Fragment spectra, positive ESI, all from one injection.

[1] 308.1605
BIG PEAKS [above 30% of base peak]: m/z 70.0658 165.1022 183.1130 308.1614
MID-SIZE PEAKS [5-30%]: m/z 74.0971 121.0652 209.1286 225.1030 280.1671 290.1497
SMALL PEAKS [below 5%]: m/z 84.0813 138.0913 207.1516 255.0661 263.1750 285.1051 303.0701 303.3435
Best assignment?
Ion C15H22N3O4+, likely [M+H]+ of C15H21N3O4; structure open. Class: Carboxylic acids and derivatives. tR 1.3 min.
Peak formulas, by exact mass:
308.1614: precursor
290.1497: C15H20N3O3+ (H2O lost)
280.1671: C14H22N3O3+ (CO lost)
225.1030: C14H13N2O+ (CH9NO3 lost)
209.1286: C11H17N2O2+ (C4H5NO2 lost)
183.1130: C9H15N2O2+
165.1022: C9H13N2O+
138.0913: C8H12NO+
121.0652: C8H9O+
84.0813: C5H10N+
74.0971: C4H12N+
70.0658: C4H8N+

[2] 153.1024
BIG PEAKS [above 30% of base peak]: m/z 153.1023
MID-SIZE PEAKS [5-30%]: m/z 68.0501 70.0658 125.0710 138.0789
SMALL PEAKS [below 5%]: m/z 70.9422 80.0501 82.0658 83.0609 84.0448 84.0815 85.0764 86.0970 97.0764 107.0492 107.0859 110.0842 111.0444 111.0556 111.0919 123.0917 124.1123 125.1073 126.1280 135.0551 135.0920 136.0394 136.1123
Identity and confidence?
Ion C8H13N2O+, likely [M+H]+ of C8H12N2O; structure open. tR 1.3 min.
Peak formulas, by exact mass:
153.1023: precursor
138.0789: C7H10N2O+•
135.0920: C8H11N2+ (H2O lost)
125.1073: C7H13N2+ (CO lost)
125.0710: C6H9N2O+ (C2H4 lost)
123.0917: C7H11N2+ (CH2O lost)
111.0919: C6H11N2+ (C2H2O lost)
111.0556: C5H7N2O+ (C3H6 lost)
107.0492: C7H7O+ (CH6N2 lost)
97.0764: C5H9N2+ (C3H4O lost)
86.0970: C5H12N+ (C3HNO lost)
85.0764: C4H9N2+ (C4H4O lost)
84.0815: C5H10N+ (C3H3NO lost)
84.0448: C4H6NO+ (C4H7N lost)
83.0609: C4H7N2+ (C4H6O lost)
82.0658: C5H8N+ (C3H5NO lost)
80.0501: C5H6N+ (C3H7NO lost)
70.0658: C4H8N+ (C4H5NO lost)
68.0501: C4H6N+ (C4H7NO lost)

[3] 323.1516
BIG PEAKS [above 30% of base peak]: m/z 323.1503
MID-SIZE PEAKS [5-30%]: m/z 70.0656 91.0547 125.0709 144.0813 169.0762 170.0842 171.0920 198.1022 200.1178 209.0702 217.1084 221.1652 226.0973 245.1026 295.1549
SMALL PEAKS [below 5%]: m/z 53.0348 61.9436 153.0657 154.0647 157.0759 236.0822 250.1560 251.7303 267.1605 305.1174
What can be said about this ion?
Ion formula probably C18H19N4O2+. tR 1.3 min.
Peak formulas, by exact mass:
323.1503: precursor
305.1174: C18H15N3O2+•
267.1605: C16H19N4+ (C2O2 lost)
236.0822: C14H10N3O+ (C4H9NO lost)
226.0973: C13H12N3O+ (C5H7NO lost)
217.1084: C11H13N4O+
200.1178: C12H14N3+
198.1022: C12H12N3+
171.0920: C11H11N2+
170.0842: C11H10N2+•
169.0762: C11H9N2+
157.0759: C10H9N2+
154.0647: C11H8N+
153.0657: C7H9N2O2+
144.0813: C10H10N+
125.0709: C6H9N2O+
91.0547: C7H7+
70.0656: C4H8N+

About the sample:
Organism: Bacillus subtilis
Treatment: untreated control
Title: ChemProp2-Xenobiotic Metabolism
Repository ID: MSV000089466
